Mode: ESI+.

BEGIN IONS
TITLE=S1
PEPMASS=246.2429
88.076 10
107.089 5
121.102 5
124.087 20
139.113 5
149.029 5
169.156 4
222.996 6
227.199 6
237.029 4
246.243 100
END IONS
Ion formula probably C14H32NO2+. Eluted at 4.3 min.

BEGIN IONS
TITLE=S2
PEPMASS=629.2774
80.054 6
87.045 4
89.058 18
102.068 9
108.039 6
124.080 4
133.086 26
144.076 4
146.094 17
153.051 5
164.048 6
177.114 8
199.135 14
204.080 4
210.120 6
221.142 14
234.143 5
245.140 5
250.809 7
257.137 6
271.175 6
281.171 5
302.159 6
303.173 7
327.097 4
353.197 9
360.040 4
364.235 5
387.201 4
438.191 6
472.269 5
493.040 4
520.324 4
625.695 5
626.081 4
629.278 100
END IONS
Small ions: 144.076 C5H10N3O2+. No confident formula. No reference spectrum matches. Eluted at 4.3 min.

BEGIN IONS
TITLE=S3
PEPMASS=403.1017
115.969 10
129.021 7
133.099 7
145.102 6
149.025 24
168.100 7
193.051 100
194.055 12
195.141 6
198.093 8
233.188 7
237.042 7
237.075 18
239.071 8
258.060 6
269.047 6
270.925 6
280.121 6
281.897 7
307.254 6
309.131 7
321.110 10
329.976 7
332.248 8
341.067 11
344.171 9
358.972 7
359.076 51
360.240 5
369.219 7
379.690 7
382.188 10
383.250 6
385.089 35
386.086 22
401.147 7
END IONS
Likely formula C20H18O9 ([M+H]+, ion C20H19O9+). Eluted at 4.3 min.

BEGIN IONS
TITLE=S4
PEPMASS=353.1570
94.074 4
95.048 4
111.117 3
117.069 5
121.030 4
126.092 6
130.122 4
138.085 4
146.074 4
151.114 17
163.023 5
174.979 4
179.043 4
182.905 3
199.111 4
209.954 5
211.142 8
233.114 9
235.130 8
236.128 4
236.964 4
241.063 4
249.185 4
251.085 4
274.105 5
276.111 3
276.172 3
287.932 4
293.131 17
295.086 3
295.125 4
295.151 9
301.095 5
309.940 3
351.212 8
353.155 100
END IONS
Ion formula probably C16H26NaO7+. Eluted at 4.4 min.

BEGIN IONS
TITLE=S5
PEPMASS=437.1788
95.022 2
117.052 2
119.087 3
127.072 3 C5H12NaO2+
129.071 2
133.074 4
133.102 7
145.091 2
147.120 3
157.107 3
160.088 3
171.023 2
171.058 2
175.061 2
175.112 8 C12H15O+
192.102 2
193.116 3
203.960 3
217.134 3
218.118 2
223.113 4
235.133 21 C14H19O3+
266.019 2
285.007 2
315.109 3
317.133 13
362.180 3
377.157 30 C18H26NaO7+
378.063 2
378.163 10 C18H27NaO7+•
379.169 3
396.218 2
419.332 4
435.221 3
435.334 3
437.179 100 C20H30NaO9+ precursor
END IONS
The ion is C20H30NaO9+. This scan alone may not settle the call. Confidence 0.92. Eluted at 4.4 min.

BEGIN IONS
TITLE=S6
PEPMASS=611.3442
80.053 19
87.046 13
89.059 32
102.066 27 C3H8N3O+
117.091 11 C6H13O2+
124.081 9
133.086 71
144.076 20 C5H10N3O2+
146.093 16 C5H12N3O2+
150.090 25 C7H10N4+•
155.099 10
166.088 30
168.102 100 C9H14NO2+
175.096 10 C8H15O4+
177.113 49
180.098 9 C5H14N3O4+
188.102 16 C7H14N3O3+
199.125 12
207.790 10
220.132 12 C13H18NO2+
221.139 20
243.150 14
265.165 28
275.176 18 C16H23N2O2+
276.159 10 C16H22NO3+
293.187 88 C19H23N3+•
294.187 21
301.152 16 C14H23NO6+•
302.158 10 C14H24NO6+
305.145 13 C11H21N4O6+
393.208 11
483.225 10
590.313 14
608.316 10
609.336 18
611.345 51 C33H47N4O7+ precursor
END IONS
Likely formula C33H46N4O7 ([M+H]+, ion C33H47N4O7+). This scan alone may not settle the call. Confidence 0.74. Eluted at 4.4 min.

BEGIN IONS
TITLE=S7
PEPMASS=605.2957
80.053 13
87.044 23 C4H7O2+
89.060 84
102.067 35
117.090 9
124.081 30
133.086 100
144.077 13 C5H10N3O2+
146.093 33 C5H12N3O2+
155.099 36
166.091 19
168.108 25
177.112 86
180.102 19 C10H14NO2+
199.125 32
210.118 8
212.139 9 C10H18N3O2+
221.142 30 C13H19NO2+•
243.154 9
265.161 12
299.136 25
301.153 73 C17H21N2O3+
302.163 11 C20H20N3+
303.174 14 C22H23O+
305.150 15 C16H21N2O4+
421.239 8
452.221 21 C30H30NO3+
462.205 9 C31H28NO3+
464.219 21
465.226 22 C28H33O6+
480.210 34 C26H30N3O6+
481.219 10 C28H33O7+
587.282 31 C33H39N4O6+
588.282 13
589.304 55
605.296 14 C33H41N4O7+ precursor
END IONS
Ion formula probably C33H41N4O7+. This scan alone may not settle the call. Confidence 0.81. Eluted at 4.4 min.

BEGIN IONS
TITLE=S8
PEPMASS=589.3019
89.059 2
197.103 3
211.126 2
256.119 2
273.123 3
287.141 3
297.126 2
299.139 44 C17H19N2O3+
300.145 9
301.156 9
313.153 2
318.158 7 C20H20N3O+
319.167 3
331.169 3
332.173 4 C21H22N3O+
333.183 31 C23H25O2+
334.190 4 C21H24N3O+
346.192 31
347.194 11
348.209 11 C24H28O2+•
349.209 4 C14H29N4O6+
392.196 8 C23H26N3O3+
393.207 4
404.199 3
405.203 4
406.214 16
407.218 8 C21H31N2O6+
421.236 12
422.238 4
447.213 6
464.219 48
465.224 46 C28H33O6+
466.234 91 C26H32N3O5+
467.236 21
468.238 6
589.303 100 C33H41N4O6+ precursor
END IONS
Likely formula C33H40N4O6 ([M+H]+, ion C33H41N4O6+). Class: Tetrapyrroles and derivatives. Confidence 0.84. Eluted at 4.4 min.
Chance of each structure for C33H40N4O6 [M+H]+: CC=C1C(=CC2=NC(=Cc3[nH]c(CC4NC(=O)C(CC)=C4C)c(C)c3CCC(=O)O)C(CCC(=O)O)=C2C)NC(=O)C1C (in silico), p=13%; other, p=87%

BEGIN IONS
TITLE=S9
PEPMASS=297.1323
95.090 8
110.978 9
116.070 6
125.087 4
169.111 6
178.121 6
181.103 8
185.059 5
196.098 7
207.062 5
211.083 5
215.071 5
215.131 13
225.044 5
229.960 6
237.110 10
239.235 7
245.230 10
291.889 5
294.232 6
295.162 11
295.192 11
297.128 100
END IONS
The ion is C13H22NaO6+. This scan alone may not settle the call. Eluted at 4.4 min.

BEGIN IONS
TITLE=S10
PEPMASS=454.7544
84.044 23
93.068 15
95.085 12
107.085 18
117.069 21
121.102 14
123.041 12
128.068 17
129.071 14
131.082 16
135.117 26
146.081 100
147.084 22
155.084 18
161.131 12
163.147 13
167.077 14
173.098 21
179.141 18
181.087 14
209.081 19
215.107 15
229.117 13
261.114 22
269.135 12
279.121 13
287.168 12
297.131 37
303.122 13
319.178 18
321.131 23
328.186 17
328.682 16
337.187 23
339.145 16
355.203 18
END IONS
Small ions: 163.147 C12H19+, 161.131 C12H17+, 146.081 C6H12NO3+, 135.117 C10H15+, 129.071 C10H9+, 121.102 C9H13+, 117.069 C9H9+, 107.085 C8H11+, 95.085 C7H11+, 84.044 C4H6NO+. Often a marker: 84.044 (glutamate or glutamine fragment); isomers are possible. No confident formula. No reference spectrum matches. Eluted at 4.5 min.

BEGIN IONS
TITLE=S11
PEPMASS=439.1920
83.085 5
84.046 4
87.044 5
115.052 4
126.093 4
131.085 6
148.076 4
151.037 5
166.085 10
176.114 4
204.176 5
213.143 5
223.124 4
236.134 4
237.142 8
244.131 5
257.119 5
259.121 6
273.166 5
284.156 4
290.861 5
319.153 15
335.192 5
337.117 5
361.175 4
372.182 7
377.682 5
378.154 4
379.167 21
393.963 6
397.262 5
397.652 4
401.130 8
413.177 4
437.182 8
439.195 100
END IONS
Ion formula probably C20H32NaO9+. This scan alone may not settle the call. Eluted at 4.5 min.

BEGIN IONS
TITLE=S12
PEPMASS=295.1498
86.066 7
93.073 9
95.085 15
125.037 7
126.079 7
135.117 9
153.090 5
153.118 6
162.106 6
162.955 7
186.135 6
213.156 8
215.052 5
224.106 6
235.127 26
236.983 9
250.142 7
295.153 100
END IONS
Mass differences fit C2H4O2 to 235.127. Small ions: 135.117 C10H15+, 95.085 C7H11+. No confident formula. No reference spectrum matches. Eluted at 4.5 min.

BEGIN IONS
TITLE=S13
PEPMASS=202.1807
90.058 1
97.099 1
118.942 1
126.976 1
133.052 2
156.170 2
172.956 1
174.185 40 C10H24NO+
175.191 3
183.175 2
184.078 2
184.169 17 C11H22NO+
185.083 1
202.180 100 C11H24NO2+ precursor
END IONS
Likely formula C11H23NO2 ([M+H]+, ion C11H24NO2+). This scan alone may not settle the call. Confidence 0.87. Eluted at 4.5 min.

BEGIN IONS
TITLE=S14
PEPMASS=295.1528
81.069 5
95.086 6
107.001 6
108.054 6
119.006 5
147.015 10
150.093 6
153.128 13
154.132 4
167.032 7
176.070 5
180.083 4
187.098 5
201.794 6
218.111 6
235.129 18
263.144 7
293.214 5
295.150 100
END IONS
The ion is C14H24NaO5+. This scan alone may not settle the call. Eluted at 4.5 min.

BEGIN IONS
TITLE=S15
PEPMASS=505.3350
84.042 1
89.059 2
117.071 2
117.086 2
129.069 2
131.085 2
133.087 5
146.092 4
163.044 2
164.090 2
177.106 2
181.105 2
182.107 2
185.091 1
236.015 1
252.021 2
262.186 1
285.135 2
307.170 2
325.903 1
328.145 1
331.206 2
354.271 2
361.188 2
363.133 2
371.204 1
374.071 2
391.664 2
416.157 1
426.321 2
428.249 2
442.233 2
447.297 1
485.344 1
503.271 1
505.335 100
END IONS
Ion formula probably C24H50NaO9+. Another ion of the same compound would help confirm this. Eluted at 4.5 min.

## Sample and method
Sample origin: Homo sapiens
Instrument: maXis impact HD
Study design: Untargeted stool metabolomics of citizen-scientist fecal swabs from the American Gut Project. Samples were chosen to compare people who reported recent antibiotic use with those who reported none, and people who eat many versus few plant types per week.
Material: stool (fecal swab)
Method: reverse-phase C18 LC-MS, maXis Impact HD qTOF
Extract: 90% ethanol-water
Dataset: American Gut Phase 1 - Metabolomics
Tags: human, stool, fecal, metabolome
MassIVE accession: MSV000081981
